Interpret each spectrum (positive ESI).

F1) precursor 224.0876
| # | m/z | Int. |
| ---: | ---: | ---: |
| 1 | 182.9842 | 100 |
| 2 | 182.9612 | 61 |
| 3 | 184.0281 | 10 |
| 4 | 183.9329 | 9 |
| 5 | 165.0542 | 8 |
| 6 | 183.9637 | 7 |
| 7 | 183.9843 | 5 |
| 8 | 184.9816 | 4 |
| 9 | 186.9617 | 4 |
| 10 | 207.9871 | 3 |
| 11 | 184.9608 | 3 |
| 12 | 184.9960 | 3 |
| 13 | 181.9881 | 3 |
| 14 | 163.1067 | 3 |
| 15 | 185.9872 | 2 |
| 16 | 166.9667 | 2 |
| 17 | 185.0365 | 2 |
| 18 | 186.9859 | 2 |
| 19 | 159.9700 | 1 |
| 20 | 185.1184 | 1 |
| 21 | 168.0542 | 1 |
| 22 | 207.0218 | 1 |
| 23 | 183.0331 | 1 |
Reads as inorganic or metal-containing ion. (p = 0.80). Observed at 267 s.

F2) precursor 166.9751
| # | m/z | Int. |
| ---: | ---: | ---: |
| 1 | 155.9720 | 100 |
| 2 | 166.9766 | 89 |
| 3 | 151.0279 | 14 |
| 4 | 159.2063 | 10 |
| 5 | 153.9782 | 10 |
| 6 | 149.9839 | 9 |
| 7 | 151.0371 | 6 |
Reads as inorganic or metal-containing ion. (p = 0.80). Observed at 264 s.

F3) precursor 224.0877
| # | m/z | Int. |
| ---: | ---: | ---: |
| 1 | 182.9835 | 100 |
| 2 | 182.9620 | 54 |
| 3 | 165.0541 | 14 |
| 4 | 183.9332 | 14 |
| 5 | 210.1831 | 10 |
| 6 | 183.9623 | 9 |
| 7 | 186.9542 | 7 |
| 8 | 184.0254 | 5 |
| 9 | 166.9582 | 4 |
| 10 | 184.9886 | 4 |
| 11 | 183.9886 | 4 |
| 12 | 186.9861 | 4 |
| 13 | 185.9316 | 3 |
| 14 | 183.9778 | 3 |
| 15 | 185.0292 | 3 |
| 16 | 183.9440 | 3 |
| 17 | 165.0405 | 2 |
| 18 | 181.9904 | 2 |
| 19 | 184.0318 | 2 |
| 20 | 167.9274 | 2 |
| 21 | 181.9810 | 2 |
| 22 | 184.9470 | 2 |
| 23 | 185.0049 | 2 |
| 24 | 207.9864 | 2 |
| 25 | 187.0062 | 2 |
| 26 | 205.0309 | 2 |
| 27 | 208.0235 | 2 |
Reads as inorganic or metal-containing ion. (p = 0.80). Observed at 264 s.

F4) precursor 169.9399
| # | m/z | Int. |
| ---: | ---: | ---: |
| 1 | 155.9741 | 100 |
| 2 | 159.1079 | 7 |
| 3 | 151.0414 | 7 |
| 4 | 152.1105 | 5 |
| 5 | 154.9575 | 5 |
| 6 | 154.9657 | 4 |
Reads as inorganic or metal-containing ion. (p = 0.65). Observed at 266 s.

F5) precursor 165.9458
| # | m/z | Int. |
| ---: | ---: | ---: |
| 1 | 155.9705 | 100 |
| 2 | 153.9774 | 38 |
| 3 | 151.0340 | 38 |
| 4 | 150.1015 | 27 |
Reads as inorganic or metal-containing ion. (p = 0.80). Observed at 264 s.

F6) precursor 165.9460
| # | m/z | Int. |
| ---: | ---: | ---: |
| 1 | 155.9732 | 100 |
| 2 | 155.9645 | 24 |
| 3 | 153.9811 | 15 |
Reads as inorganic or metal-containing ion. A better scan would help confirm this. (p = 0.77). Observed at 266 s.

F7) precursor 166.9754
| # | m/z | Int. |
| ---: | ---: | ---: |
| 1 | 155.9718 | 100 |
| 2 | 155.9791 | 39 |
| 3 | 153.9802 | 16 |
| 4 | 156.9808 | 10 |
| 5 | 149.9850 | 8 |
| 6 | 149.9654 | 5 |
Reads as inorganic or metal-containing ion. (p = 0.80). Observed at 267 s.

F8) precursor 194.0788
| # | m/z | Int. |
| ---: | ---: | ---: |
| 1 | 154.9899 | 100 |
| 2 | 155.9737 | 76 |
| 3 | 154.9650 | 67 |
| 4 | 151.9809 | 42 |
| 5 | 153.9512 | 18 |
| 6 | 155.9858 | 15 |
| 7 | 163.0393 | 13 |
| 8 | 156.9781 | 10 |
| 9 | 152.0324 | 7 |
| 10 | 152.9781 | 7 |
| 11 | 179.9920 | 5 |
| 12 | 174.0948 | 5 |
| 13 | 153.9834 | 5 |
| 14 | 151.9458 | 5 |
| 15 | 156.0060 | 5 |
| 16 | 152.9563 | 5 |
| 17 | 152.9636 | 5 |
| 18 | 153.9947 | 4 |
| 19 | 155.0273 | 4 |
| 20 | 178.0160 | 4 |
Reads as inorganic or metal-containing ion. A better scan would help confirm this. (p = 0.73). Observed at 265 s.

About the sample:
Sample origin: Zostera marina
Run details: extract: whole leaf, methanol ASE; method: UPLC-QTOF DDA MS/MS, 1 uL injection; material: leaf
Dataset: Zostera 171106 CDWpeak 150-1200mz
Keywords: seagrass
